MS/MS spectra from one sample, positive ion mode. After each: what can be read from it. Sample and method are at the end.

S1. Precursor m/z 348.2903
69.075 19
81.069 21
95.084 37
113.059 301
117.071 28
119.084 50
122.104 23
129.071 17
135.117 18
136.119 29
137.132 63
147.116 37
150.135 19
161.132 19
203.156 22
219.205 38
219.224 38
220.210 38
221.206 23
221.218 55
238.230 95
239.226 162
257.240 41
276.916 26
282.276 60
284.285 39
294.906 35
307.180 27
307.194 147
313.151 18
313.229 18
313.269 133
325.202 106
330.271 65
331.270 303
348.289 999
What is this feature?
The ion is C22H38NO2+. This scan alone may not settle the call. Eluted at 2.1 min.

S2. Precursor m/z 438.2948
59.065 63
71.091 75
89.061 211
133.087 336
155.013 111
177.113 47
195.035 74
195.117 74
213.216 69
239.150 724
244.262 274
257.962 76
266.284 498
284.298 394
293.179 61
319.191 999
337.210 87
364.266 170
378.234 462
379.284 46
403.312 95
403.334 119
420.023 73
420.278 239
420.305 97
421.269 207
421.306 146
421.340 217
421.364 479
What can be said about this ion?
Precursor loses NH3 to 421.269. The ion is C21H45NO6P+. This scan alone may not settle the call. Eluted at 2.1 min.

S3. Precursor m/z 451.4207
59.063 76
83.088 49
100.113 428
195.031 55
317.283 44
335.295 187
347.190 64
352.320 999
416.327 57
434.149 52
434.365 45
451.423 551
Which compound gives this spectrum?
By mass alone: 100.113 C6H14N+. Candidate ion formulas, none certain: C28H55N2O2+ (46% of fragment height). Eluted at 2.1 min.

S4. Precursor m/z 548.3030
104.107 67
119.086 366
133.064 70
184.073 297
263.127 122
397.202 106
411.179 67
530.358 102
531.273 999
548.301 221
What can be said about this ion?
By mass alone: 119.086 C9H11+, 104.107 C5H14NO+. Eluted at 2.1 min.

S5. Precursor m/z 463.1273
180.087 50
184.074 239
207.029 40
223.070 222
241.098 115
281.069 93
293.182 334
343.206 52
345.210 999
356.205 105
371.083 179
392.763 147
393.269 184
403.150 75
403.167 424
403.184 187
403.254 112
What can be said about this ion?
Reads as siloxane background ion. This scan alone may not settle the call. Confidence 0.85. Eluted at 2.2 min.

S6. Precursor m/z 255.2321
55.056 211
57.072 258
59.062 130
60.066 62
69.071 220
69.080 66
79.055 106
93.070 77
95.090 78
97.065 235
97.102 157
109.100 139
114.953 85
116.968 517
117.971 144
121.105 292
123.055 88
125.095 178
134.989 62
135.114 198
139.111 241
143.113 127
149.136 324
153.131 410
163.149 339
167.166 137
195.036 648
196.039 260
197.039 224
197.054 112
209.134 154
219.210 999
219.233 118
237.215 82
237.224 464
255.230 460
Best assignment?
Precursor loses H2O to 237.224. Peaks explained: 219.210 C16H27+, 139.111 C9H15O+. The ion is C16H31O2+. Eluted at 2.2 min.

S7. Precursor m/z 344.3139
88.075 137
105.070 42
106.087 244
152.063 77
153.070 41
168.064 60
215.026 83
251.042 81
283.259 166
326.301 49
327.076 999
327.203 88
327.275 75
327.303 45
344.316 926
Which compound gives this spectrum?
Peaks explained: 106.087 C4H12NO2+, 105.070 C8H9+, 88.075 C4H10NO+. The ion is C20H42NO3+. Eluted at 2.3 min.

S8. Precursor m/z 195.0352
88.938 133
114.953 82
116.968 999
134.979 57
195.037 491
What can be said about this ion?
Reads as inorganic or metal-containing ion. Confidence 0.80. Eluted at 2.3 min.

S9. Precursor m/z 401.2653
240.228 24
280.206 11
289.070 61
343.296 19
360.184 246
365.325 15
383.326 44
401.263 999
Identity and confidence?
Tentative composition C23H38NaO4+. This ion alone may not settle the call. Eluted at 2.3 min.

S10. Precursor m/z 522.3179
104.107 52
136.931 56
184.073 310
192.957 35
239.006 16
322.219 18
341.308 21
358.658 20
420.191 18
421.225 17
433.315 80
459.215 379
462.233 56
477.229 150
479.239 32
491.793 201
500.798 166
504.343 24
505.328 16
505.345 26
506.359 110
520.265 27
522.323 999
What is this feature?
Assigned ions: 184.073 C5H15NO4P+, 104.107 C5H14NO+. Tentative composition C25H49NO8P+. Eluted at 2.5 min.

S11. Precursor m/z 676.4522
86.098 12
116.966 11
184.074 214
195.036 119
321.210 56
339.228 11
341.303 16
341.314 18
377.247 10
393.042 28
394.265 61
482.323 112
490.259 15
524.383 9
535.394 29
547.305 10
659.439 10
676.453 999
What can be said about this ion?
Assigned ions: 535.394 C32H56O4P+, 482.323 C23H49NO7P+, 341.303 C21H41O3+, 184.074 C5H15NO4P+. Tentative composition C35H67NO9P+. Eluted at 2.6 min.

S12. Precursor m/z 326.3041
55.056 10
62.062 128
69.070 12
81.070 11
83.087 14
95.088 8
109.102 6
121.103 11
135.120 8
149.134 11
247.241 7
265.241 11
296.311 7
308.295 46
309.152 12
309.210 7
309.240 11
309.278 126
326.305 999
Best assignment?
Precursor loses H2O to 308.295. Main product ions: 309.278 C20H37O2+, 308.295 C20H38NO+, 69.070 C5H9+. The ion is C20H40NO2+. Class: Organonitrogen compounds. Confidence 1.00. Eluted at 2.6 min.

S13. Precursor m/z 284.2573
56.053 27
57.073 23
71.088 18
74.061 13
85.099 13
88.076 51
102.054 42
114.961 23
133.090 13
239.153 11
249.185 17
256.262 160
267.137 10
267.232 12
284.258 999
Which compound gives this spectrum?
Tentative composition C17H34NO2+. This scan alone may not settle the call. Confidence 0.79. Eluted at 2.6 min.

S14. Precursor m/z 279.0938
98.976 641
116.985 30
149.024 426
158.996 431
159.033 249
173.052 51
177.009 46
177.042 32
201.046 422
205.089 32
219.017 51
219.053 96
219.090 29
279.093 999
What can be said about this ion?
The ion is C18H16OP+. Much of the strong signal is not assigned to this ion. Eluted at 2.7 min.

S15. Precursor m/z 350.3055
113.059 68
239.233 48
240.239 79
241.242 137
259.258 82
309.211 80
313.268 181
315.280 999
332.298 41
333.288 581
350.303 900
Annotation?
Tentative composition C22H40NO2+. This scan alone may not settle the call. Much of the strong signal is not assigned to this ion. Eluted at 2.7 min.

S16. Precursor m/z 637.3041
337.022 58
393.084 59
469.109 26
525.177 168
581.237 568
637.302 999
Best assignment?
Tentative composition C33H51O8P2+. This ion alone may not settle the call. Eluted at 2.7 min.

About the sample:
Sample origin: Homo sapiens
Sample metadata: method: positive mode QTOF; strain: HepG2; material: cultured liver cells
Study: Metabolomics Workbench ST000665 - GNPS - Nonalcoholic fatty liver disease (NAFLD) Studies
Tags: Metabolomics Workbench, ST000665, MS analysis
